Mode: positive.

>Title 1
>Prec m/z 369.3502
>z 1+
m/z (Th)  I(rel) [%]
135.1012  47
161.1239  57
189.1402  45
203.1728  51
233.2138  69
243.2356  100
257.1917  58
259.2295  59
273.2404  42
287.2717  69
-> The ion is C27H45+. A better scan would help confirm this. Some main peaks are unassigned, so the spectrum may be mixed. Eluted at 4423 s.

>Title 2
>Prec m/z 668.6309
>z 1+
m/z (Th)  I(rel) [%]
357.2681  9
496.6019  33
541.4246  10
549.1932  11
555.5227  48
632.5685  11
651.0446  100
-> Tentative composition C45H82NO2+. A better scan would help confirm this. Eluted at 4427 s.

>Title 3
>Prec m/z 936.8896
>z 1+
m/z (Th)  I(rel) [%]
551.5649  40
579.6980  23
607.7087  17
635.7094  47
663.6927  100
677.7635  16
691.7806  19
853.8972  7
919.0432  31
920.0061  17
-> Tentative composition C59H118NO6+. A better scan would help confirm this. Eluted at 4447 s.

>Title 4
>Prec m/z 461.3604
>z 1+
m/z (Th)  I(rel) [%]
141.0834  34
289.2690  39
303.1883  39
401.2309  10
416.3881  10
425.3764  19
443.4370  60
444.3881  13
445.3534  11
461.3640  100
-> The ion is C29H49O4+. A better scan would help confirm this. Some main peaks are unassigned, so the spectrum may be mixed. Eluted at 4460 s.

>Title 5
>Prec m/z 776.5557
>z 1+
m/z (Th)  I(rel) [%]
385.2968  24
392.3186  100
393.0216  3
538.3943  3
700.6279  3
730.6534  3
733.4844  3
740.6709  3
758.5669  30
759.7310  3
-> Tentative composition C45H79NO7P+. A better scan would help confirm this. (p = 0.72). Eluted at 4463 s.
Peak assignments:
385.2968 C25H39NO2+•

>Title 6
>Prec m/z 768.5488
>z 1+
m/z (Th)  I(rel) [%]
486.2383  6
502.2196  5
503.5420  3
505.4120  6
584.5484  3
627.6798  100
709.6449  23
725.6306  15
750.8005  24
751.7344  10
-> Tentative composition C43H79NO8P+. A better scan would help confirm this. Some main peaks are unassigned, so the spectrum may be mixed. Eluted at 4464 s.

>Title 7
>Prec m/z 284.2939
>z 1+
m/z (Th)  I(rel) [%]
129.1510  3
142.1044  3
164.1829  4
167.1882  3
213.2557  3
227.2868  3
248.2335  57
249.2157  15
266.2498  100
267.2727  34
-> Tentative composition C18H38NO+. Eluted at 4467 s.

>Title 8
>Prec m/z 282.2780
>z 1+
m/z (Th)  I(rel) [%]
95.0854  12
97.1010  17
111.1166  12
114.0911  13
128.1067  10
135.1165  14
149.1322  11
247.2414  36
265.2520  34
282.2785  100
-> Tentatively the lipid FA 18:1 amide (C18H35NO, [M+H]+). (p = 0.51). Eluted at 4474 s.
Peak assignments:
95.0854 C7H11+
97.1010 C7H13+
111.1166 C8H15+
114.0911 C6H12NO+
128.1067 C7H14NO+
135.1165 C10H15+
149.1322 C11H17+
247.2414 C18H31+ (H2O + NH3 lost)
265.2520 C18H33O+ (NH3 lost)
282.2785 C18H36NO+ precursor

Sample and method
Sample origin: Mus musculus
Acquired on: LTQ Orbitrap Velos
Extract: MPLEx chloroform/methanol, lipid phase
Treatment: mock (PBS)
Material: brain cortex
Time: 2 days
Strain: C57BL/6J
Method: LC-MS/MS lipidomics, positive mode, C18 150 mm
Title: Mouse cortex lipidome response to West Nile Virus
Tags: omics, lipidomics, WNV
